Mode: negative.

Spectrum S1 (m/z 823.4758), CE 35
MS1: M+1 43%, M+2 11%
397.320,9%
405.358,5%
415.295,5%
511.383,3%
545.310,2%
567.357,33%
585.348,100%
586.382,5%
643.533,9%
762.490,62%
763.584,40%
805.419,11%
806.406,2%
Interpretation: Ion formula probably C42H71F3O10P-. Another ion of the same compound would help confirm this. Elutes at 87.7 min.

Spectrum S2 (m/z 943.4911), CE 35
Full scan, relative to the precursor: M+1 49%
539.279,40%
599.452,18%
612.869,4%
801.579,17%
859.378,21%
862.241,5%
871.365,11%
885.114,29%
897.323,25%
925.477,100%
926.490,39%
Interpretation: Fragment formulas: 925.477 C47H73O18-, 599.452 C34H63O8-. Ion formula probably C47H75O19-. Elutes at 87.8 min.

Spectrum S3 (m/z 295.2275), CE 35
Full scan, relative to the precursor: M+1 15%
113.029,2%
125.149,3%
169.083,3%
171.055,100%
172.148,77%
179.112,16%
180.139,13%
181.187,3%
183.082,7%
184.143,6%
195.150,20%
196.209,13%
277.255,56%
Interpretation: Ion formula probably C18H31O3-. Some main peaks are unassigned, so the spectrum may be mixed. Elutes at 87.6 min.

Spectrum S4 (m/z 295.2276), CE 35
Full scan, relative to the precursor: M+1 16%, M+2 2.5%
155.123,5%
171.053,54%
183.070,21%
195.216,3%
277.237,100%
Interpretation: Ion formula probably C18H31O3-. Some main peaks are unassigned, so the spectrum may be mixed. Elutes at 87.9 min.

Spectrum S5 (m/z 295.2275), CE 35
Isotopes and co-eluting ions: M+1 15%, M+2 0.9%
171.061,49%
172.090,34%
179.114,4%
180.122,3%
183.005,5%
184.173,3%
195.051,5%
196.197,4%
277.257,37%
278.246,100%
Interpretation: Ion formula probably C18H31O3-. A better scan would help confirm this. Some main peaks are unassigned, so the spectrum may be mixed. Elutes at 87.7 min.

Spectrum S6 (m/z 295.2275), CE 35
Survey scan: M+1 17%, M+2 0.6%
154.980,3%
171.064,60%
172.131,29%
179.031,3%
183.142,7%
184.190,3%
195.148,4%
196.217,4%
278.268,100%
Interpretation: Ion formula probably C18H31O3-. Some main peaks are unassigned, so the spectrum may be mixed. Elutes at 87.7 min.

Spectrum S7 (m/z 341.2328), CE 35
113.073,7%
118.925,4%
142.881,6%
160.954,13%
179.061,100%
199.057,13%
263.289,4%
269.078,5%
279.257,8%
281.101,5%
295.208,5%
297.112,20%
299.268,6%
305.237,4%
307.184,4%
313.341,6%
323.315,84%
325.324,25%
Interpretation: Ion formula probably C19H33O5-. Some main peaks are unassigned, so the spectrum may be mixed. The spectrum may be mixed. Elutes at 87.8 min.

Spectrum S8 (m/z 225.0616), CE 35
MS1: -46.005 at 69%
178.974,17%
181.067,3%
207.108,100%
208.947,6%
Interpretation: Ion formula probably C7H13O8-. A better scan would help confirm this. Some main peaks are unassigned, so the spectrum may be mixed. Elutes at 87.6 min.

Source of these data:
Listed for the study as a whole: Petroselinum crispum, blank sample
MS platform: LTQ-FT (Thermo Fisher Scientific)
This injection: cultivar: Paramount; treatment: cultivation shelf grown; tissue: shoot; organism: Petroselinum crispum
Project: LC-MS analysis of parsley
Accession: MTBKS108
